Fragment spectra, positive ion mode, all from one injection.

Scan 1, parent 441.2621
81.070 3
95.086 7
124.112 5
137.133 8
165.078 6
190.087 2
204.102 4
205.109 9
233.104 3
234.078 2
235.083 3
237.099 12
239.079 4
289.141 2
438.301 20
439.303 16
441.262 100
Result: Ion formula C25H38NaO5+; adduct and structure open. This ion alone may not settle the call. Eluted at 512 s.

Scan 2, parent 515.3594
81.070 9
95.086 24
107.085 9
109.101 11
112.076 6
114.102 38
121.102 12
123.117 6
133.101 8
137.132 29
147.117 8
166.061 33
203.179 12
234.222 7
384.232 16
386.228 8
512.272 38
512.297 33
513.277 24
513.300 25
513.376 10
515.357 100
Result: By mass alone: 147.117 C11H15+, 133.101 C10H13+, 123.117 C9H15+, 121.102 C9H13+, 109.101 C8H13+, 107.085 C8H11+, 95.086 C7H11+, 81.070 C6H9+. Eluted at 516 s.

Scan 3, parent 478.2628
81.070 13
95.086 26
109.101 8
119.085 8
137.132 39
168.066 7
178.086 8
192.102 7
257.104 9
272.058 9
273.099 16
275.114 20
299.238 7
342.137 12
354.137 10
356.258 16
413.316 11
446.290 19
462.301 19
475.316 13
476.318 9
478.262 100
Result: By mass alone: 109.101 C8H13+, 95.086 C7H11+, 81.070 C6H9+. Ranked ion formulas (unconfirmed): C26H40NO5S+ (score 0.14, explains 80%). Eluted at 517 s.

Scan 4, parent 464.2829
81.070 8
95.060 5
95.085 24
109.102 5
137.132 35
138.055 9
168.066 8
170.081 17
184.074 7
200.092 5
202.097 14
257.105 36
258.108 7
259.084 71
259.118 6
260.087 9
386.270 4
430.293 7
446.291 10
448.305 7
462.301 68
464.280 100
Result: Mass differences fit H2S to 430.293. By mass alone: 109.102 C8H13+, 95.085 C7H11+, 95.060 C5H7N2+, 81.070 C6H9+. Eluted at 517 s.

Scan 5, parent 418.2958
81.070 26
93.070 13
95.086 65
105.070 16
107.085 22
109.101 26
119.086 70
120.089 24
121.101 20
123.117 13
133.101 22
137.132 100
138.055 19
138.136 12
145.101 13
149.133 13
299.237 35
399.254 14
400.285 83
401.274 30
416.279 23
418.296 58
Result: Likely formula C25H39NO4 ([M+H]+, ion C25H40NO4+). Eluted at 518 s.
Fragment ions: 81.070: C6H9+; 93.070: C7H9+; 95.086: C7H11+; 105.070: C8H9+; 107.085: C8H11+; 109.101: C8H13+; 119.086: C9H11+; 121.101: C9H13+; 123.117: C9H15+; 133.101: C10H13+; 138.055: C7H8NO2+; 145.101: C11H13+; 149.133: C11H17+; 299.237: C21H31O+; 400.285: C25H38NO3+; 418.296: C25H40NO4+ (precursor)

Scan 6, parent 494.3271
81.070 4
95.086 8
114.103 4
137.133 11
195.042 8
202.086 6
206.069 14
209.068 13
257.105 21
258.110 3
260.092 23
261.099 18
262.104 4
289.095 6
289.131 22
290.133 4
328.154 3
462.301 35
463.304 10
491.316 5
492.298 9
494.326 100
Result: Mass differences fit CH4O to 462.301. By mass alone: 95.086 C7H11+, 81.070 C6H9+. Eluted at 520 s.

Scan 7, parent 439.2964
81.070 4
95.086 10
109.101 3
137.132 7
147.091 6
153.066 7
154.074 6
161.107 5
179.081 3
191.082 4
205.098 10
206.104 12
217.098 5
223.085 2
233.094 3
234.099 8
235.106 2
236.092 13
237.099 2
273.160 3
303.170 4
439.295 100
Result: By mass alone: 109.101 C8H13+, 95.086 C7H11+, 81.070 C6H9+. Ranked ion formulas (unconfirmed): C27H39N2O3+ (score 0.19, explains 97%). Eluted at 520 s.

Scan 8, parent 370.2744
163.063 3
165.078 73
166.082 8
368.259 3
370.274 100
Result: Ranked ion formulas (unconfirmed): C24H36NO2+ (score 0.67, explains 85%). The first would be C24H35NO2 as [M+H]+. Eluted at 521 s.

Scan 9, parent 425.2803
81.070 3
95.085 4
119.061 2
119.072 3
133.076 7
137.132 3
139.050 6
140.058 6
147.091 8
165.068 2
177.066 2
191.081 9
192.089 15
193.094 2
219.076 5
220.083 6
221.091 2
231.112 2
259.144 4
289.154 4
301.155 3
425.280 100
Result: Ranked ion formulas (unconfirmed): C26H37N2O3+ (score 0.59, explains 100%). The first would be C26H36N2O3 as [M+H]+. Under C26H37N2O3+: main product ions: 301.155 C17H21N2O3+, 289.154 C16H21N2O3+, 259.144 C15H19N2O2+, 231.112 C13H15N2O2+, 221.091 C11H13N2O3+, 219.076 C11H11N2O3+, 191.081 C10H11N2O2+, 177.066 C9H9N2O2+, 165.068 C13H9+, 147.091 C9H11N2+, 139.050 C6H7N2O2+, 133.076 C8H9N2+, 119.061 C7H7N2+, 95.085 C7H11+, 81.070 C6H9+. Eluted at 521 s.

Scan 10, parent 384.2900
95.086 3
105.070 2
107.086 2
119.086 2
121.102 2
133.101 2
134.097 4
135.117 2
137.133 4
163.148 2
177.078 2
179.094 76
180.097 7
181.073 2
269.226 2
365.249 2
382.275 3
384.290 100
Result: Best ion formula, uncertain: C25H38NO2+. Eluted at 522 s.
Fragment ions: 95.086: C7H11+; 134.097: C9H12N+; 384.290: C25H38NO2+ (precursor)

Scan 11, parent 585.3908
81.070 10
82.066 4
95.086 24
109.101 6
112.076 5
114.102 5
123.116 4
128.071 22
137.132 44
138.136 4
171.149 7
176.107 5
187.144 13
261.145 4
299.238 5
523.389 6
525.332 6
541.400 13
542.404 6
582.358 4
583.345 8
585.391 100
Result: Mass differences fit CO2 to 541.400. By mass alone: 109.101 C8H13+, 95.086 C7H11+, 82.066 C5H8N+, 81.070 C6H9+. Eluted at 524 s.

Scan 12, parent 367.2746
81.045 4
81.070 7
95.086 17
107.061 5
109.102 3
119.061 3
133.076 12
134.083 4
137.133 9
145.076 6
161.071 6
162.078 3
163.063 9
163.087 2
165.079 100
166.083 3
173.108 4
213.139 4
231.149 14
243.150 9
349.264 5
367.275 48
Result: Best ion formula, uncertain: C24H35N2O+. Some main peaks are unassigned, so the spectrum may be mixed. Eluted at 525 s.

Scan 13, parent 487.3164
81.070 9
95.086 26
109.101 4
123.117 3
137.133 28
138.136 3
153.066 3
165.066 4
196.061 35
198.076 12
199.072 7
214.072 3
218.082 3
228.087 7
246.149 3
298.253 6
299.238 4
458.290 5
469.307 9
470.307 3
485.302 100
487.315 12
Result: Best ion formula, uncertain: C28H43N2O5+. Eluted at 525 s.
Fragment ions: 81.070: C6H9+; 95.086: C7H11+; 196.061: C9H10NO4+; 198.076: C9H12NO4+; 199.072: C8H11N2O4+; 228.087: C10H14NO5+; 298.253: C21H32N+; 458.290: C27H40NO5+; 469.307: C28H41N2O4+; 487.315: C28H43N2O5+ (precursor)

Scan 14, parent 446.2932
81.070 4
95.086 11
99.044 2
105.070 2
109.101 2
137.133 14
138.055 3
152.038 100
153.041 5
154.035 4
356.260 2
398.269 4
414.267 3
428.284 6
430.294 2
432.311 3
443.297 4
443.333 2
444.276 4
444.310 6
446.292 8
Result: Ranked ion formulas (unconfirmed): C23H44NO5S+ (score 0.66, explains 77%). The first would be C23H43NO5S as [M+H]+. Under C23H44NO5S+: fragments: 428.284 C23H42NO4S+, 152.038 C4H10NO3S+, 95.086 C7H11+, 81.070 C6H9+. Eluted at 525 s.

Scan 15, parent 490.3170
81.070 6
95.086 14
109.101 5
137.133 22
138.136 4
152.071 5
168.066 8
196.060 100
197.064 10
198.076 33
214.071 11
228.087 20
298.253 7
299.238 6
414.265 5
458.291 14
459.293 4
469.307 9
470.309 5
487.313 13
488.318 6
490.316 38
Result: Best ion formula, uncertain: C28H44NO6+. Eluted at 527 s.
Fragment ions: 81.070: C6H9+; 95.086: C7H11+; 109.101: C8H13+; 152.071: C8H10NO2+; 168.066: C8H10NO3+; 196.060: C9H10NO4+; 198.076: C9H12NO4+; 214.071: C9H12NO5+; 228.087: C10H14NO5+; 298.253: C21H32N+; 299.238: C21H31O+; 414.265: C25H36NO4+; 458.291: C27H40NO5+; 490.316: C28H44NO6+ (precursor)

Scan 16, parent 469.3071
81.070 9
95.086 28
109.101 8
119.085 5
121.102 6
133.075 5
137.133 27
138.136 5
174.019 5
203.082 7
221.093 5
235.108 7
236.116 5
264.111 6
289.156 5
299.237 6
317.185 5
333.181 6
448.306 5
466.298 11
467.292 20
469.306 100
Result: By mass alone: 133.075 C8H9N2+, 121.102 C9H13+, 109.101 C8H13+, 95.086 C7H11+, 81.070 C6H9+. Eluted at 527 s.

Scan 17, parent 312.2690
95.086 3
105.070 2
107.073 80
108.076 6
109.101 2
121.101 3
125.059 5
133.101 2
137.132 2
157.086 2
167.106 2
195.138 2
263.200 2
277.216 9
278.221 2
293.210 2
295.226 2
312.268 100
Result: Likely formula C22H33N ([M+H]+, ion C22H34N+). Eluted at 528 s.
Fragment ions: 95.086: C7H11+; 312.268: C22H34N+ (precursor)

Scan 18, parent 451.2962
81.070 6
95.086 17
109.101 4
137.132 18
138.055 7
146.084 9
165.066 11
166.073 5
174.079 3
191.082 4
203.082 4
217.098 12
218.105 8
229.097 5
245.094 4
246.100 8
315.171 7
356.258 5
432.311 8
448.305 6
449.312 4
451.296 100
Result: By mass alone: 109.101 C8H13+, 95.086 C7H11+, 81.070 C6H9+. Ranked ion formulas (unconfirmed): C28H39N2O3+ (score 0.38, explains 87%). Eluted at 529 s.

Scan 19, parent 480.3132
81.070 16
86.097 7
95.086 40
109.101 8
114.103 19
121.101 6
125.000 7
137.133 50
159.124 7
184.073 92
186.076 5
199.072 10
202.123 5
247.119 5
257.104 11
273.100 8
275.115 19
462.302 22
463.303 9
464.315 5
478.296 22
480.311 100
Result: Mass differences fit H2O to 462.302. By mass alone: 121.101 C9H13+, 109.101 C8H13+, 95.086 C7H11+, 86.097 C5H12N+, 81.070 C6H9+. Eluted at 529 s.

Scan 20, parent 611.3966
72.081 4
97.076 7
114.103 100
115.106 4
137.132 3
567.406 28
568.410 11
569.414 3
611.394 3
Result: Mass differences fit CO2 to 567.406. By mass alone: 97.076 C5H9N2+. Eluted at 531 s.

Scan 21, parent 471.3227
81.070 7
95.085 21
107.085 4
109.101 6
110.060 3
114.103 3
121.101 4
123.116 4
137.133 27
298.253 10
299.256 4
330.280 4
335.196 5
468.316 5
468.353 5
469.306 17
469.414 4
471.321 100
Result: By mass alone: 121.101 C9H13+, 109.101 C8H13+, 107.085 C8H11+, 95.085 C7H11+, 81.070 C6H9+. Ranked ion formulas (unconfirmed): C28H43N2O4+ (score 0.16, explains 85%). Eluted at 534 s.

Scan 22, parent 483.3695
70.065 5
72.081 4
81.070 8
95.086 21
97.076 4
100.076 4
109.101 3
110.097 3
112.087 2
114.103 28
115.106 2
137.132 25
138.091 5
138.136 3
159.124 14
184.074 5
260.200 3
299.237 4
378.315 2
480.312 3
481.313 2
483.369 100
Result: By mass alone: 110.097 C7H12N+, 109.101 C8H13+, 97.076 C5H9N2+, 95.086 C7H11+, 81.070 C6H9+, 72.081 C4H10N+, 70.065 C4H8N+. Often a marker: 70.065 (proline immonium); isomers are possible. Ranked ion formulas (unconfirmed): C29H47N4O2+ (score 0.23, explains 87%). Eluted at 535 s.

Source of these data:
Source: Dictyonella (sponge)
Study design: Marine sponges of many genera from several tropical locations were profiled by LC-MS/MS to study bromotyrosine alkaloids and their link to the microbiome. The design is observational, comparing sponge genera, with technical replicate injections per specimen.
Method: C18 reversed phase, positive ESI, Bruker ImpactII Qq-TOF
Material: frozen sponge tissue
Setting: Solomon Islands
Extract: dichloromethane-methanol (1:1)
Study: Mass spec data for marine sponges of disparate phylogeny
